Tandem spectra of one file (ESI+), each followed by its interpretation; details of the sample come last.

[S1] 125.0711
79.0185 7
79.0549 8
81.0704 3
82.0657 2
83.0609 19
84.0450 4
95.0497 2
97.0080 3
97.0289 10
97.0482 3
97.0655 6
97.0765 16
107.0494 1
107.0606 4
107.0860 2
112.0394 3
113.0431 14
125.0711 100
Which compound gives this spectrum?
Composition C6H9N2O+; not identified further. RT = 6.7 min

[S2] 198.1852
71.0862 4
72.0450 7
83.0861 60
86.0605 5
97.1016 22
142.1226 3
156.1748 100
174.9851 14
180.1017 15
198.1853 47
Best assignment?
Ion C12H24NO+, likely [M+H]+ of C12H23NO; structure open. Confidence 0.85. RT = 6.8 min.
Assigned peaks: 72.0450 C3H6NO+ | 83.0861 C6H11+ | 86.0605 C4H8NO+ | 97.1016 C7H13+ | 156.1748 C10H22N+ (loss of C2H2O) | 198.1853 C12H24NO+ (precursor)

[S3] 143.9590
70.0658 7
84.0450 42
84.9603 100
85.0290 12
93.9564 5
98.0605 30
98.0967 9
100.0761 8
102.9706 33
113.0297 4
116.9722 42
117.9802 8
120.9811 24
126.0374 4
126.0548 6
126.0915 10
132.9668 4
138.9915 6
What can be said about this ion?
No confident match or formula. RT = 6.5 min

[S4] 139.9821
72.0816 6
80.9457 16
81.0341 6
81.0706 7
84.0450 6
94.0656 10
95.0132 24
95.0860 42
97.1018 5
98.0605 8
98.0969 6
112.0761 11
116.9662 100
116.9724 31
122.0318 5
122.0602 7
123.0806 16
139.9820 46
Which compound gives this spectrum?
Unknown. RT = 6.6 min

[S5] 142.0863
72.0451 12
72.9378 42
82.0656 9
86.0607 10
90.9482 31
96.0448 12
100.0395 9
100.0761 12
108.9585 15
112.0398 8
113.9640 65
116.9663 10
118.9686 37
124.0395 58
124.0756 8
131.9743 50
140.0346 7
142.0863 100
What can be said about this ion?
Best ion formula, uncertain: C7H12NO2+. Some main peaks are unassigned, so the spectrum may be mixed. RT = 6.8 min

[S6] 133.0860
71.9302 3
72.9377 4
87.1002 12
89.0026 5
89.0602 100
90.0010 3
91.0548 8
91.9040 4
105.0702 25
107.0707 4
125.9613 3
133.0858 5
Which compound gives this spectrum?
Best ion formula, uncertain: C6H13O3+. This ion alone may not settle the call. Confidence 0.89. RT = 6.5 min.
Assigned peaks: 89.0602 C4H9O2+ (loss of C2H4O) | 133.0858 C6H13O3+ (precursor)

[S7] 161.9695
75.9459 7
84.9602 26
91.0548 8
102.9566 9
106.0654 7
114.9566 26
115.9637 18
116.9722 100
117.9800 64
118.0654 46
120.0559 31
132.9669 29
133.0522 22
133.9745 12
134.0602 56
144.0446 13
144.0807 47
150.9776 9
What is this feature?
Reads as inorganic or metal-containing ion. This scan alone may not settle the call. Confidence 0.78. RT = 6.9 min

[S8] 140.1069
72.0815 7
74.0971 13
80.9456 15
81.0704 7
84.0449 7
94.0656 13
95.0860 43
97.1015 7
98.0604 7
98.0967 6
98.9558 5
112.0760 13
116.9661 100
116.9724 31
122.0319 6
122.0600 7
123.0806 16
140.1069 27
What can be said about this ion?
Composition C8H14NO+; not identified further. RT = 6.9 min

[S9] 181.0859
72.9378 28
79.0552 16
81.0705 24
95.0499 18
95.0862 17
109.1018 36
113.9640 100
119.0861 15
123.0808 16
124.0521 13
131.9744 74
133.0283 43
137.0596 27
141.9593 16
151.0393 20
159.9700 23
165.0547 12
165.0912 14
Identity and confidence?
Ion C10H13O3+, likely [M+H]+ of C10H12O3; structure open. Confidence 0.91. RT = 6.5 min.
Assigned peaks: 79.0552 C6H7+ | 81.0705 C6H9+ | 95.0499 C6H7O+ (loss of C4H6O2) | 95.0862 C7H11+ (loss of C3H2O3) | 109.1018 C8H13+ (loss of C2O3) | 119.0861 C9H11+ (loss of CH2O3) | 123.0808 C8H11O+ (loss of C2H2O2) | 124.0521 C7H8O2+• | 133.0283 C8H5O2+ (loss of C2H8O) | 137.0596 C8H9O2+ (loss of C2H4O) | 151.0393 C8H7O3+ (loss of C2H6) | 165.0547 C9H9O3+ (loss of CH4)
Structure candidates for C10H12O3 [M+H]+, most likely first: Coniferyl alcohol, COc1cc(C=CCO)ccc1O, p=0.10 | none of these, p=0.90

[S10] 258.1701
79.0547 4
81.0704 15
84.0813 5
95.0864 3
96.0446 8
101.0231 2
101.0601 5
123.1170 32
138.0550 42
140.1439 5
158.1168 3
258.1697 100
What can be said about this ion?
Ion C13H24NO4+, likely [M+H]+ of C13H23NO4; structure open. Confidence 0.75. RT = 6.6 min.
Assigned peaks: 79.0547 C6H7+ | 81.0704 C6H9+ | 84.0813 C5H10N+ | 95.0864 C7H11+ | 96.0446 C5H6NO+ | 101.0231 C4H5O3+ | 101.0601 C5H9O2+ | 123.1170 C9H15+ | 138.0550 C7H8NO2+ | 140.1439 C9H18N+ | 258.1697 C13H24NO4+ (precursor)
Structure candidates for C13H23NO4 [M+H]+, most likely first: 4-oxo-4-(2,2,6,6-tetramethylpiperidin-4-yl)oxybutanoic acid, CC1(C)CC(OC(=O)CCC(=O)O)CC(C)(C)N1, p=0.10 | none of these, p=0.90

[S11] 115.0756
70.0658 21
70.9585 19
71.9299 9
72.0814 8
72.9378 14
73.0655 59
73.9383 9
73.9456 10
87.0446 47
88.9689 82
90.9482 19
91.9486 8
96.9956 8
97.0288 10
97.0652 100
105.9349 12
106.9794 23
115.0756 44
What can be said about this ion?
Neutral losses: H2O to 97.0652, C2H4 to 87.0446, C2H2O to 73.0655. By mass alone: 97.0652 C6H9O+, 87.0446 C4H7O2+. RT = 6.7 min

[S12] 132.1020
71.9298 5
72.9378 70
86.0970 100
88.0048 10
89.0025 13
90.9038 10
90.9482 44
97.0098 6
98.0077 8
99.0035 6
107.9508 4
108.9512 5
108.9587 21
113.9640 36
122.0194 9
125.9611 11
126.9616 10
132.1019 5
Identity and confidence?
Ion C6H14NO2+, likely [M+H]+ of C6H13NO2; structure open. Some main peaks are unassigned, so the spectrum may be mixed. RT = 6.5 min

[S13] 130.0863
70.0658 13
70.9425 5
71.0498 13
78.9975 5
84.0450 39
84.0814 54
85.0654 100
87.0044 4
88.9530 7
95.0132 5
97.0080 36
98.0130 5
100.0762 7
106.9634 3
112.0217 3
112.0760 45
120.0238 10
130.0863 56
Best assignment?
Ion C6H12NO2+, likely [M+H]+ of C6H11NO2; structure open. Confidence 0.79. RT = 6.5 min.
Assigned peaks: 70.0658 C4H8N+ (loss of C2H4O2) | 71.0498 C4H7O+ (loss of C2H5NO) | 84.0450 C4H6NO+ (loss of C2H6O) | 84.0814 C5H10N+ (loss of CH2O2) | 85.0654 C5H9O+ (loss of CH3NO) | 100.0762 C5H10NO+ (loss of CH2O) | 112.0760 C6H10NO+ (loss of H2O) | 130.0863 C6H12NO2+ (precursor)

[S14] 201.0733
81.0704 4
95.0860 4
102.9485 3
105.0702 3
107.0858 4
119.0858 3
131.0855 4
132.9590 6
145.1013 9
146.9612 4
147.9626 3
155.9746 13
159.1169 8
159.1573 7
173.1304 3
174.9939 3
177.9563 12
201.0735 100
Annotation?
No confident match or formula. RT = 6.7 min

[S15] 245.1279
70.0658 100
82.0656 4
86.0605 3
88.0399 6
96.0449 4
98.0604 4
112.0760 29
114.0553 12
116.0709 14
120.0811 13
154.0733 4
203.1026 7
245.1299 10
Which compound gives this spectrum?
Best ion formula, uncertain: C14H17N2O2+. Confidence 0.76. RT = 6.5 min.
Assigned peaks: 70.0658 C4H8N+ | 88.0399 C3H6NO2+ | 98.0604 C5H8NO+ | 112.0760 C6H10NO+ | 114.0553 C5H8NO2+ | 116.0709 C5H10NO2+ | 120.0811 C8H10N+ | 245.1299 C14H17N2O2+ (precursor)
Structure candidates for C14H16N2O2 [M+H]+, most likely first: cyclo(L-Phe-D-Pro), O=C1NC(Cc2ccccc2)C(=O)N2CCCC12, p=0.35 | none of these, p=0.65

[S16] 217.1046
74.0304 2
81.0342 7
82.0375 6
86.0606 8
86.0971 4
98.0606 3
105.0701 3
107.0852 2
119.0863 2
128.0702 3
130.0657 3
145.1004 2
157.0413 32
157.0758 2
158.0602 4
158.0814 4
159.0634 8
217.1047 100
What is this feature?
Best ion formula, uncertain: C13H14NO2+. What was isolated is the M+1 isotope of that ion. RT = 6.9 min

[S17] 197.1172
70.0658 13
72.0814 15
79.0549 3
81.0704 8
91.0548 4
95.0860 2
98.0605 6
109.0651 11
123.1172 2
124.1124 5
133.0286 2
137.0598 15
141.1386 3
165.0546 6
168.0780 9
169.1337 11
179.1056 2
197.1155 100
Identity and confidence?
Neutral losses: C2H2O3 to 123.1172. By mass alone: 124.1124 C8H14N+, 123.1172 C9H15+, 109.0651 C7H9O+, 95.0860 C7H11+, 91.0548 C7H7+, 81.0704 C6H9+. RT = 6.8 min

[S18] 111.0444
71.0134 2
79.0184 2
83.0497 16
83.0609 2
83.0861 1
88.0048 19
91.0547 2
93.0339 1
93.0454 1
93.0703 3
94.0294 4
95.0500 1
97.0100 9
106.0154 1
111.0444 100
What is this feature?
Best ion formula, uncertain: C6H7O2+. RT = 6.6 min

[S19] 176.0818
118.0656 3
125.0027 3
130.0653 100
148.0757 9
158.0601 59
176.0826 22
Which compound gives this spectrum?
Ion C9H10N3O+, likely [M+H]+ of C9H9N3O; structure open. RT = 6.5 min

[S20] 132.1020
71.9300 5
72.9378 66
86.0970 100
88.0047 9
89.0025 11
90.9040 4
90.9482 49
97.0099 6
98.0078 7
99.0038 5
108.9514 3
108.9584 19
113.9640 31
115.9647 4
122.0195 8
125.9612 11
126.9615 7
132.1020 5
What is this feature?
Ion C6H14NO2+, likely [M+H]+ of C6H13NO2; structure open. Some main peaks are unassigned, so the spectrum may be mixed. RT = 6.9 min

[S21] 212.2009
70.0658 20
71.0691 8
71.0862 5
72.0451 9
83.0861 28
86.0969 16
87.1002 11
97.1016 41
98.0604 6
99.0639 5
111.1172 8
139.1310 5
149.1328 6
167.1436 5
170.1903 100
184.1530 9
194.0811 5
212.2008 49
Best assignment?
Ion C13H26NO+, likely [M+H]+ of C13H25NO; structure open. Confidence 0.81. RT = 6.8 min.
Assigned peaks: 70.0658 C4H8N+ | 71.0862 C5H11+ | 72.0451 C3H6NO+ | 83.0861 C6H11+ | 86.0969 C5H12N+ | 97.1016 C7H13+ | 98.0604 C5H8NO+ | 111.1172 C8H15+ | 149.1328 C11H17+ (loss of C2H9NO) | 167.1436 C11H19O+ (loss of C2H7N) | 170.1903 C11H24N+ (loss of C2H2O) | 212.2008 C13H26NO+ (precursor)

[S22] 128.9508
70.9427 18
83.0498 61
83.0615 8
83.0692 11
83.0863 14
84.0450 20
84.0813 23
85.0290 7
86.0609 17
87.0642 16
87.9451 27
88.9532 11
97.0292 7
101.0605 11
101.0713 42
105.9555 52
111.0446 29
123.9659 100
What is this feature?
Unassigned. RT = 6.8 min

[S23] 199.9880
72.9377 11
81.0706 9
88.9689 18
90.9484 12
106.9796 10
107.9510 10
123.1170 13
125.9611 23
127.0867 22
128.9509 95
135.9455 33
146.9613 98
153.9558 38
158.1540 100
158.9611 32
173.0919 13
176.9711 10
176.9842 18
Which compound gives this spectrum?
Reads as inorganic or metal-containing ion. Confidence 0.80. RT = 6.9 min

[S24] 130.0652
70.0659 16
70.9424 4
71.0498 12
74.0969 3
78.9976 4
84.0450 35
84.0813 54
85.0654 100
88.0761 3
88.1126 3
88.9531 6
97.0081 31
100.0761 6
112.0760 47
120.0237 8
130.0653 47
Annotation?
Composition C9H8N+; not identified further. Possibly formed in the source. Some main peaks are unassigned, so the spectrum may be mixed. RT = 6.8 min

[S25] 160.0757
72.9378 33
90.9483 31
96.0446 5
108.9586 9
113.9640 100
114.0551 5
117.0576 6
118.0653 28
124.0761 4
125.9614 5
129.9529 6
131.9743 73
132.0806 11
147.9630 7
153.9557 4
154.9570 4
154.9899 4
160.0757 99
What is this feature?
Ion C10H10NO+, likely [M+H]+ of C10H9NO; structure open. Some main peaks are unassigned, so the spectrum may be mixed. RT = 6.6 min

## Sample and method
Instrument: Q Exactive
Sample: extract: ethyl acetate; medium: OBA agar; run type: medium control
Dataset: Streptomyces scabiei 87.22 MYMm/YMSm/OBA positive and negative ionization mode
Tags: plant pathogen Streptomyces scabiei
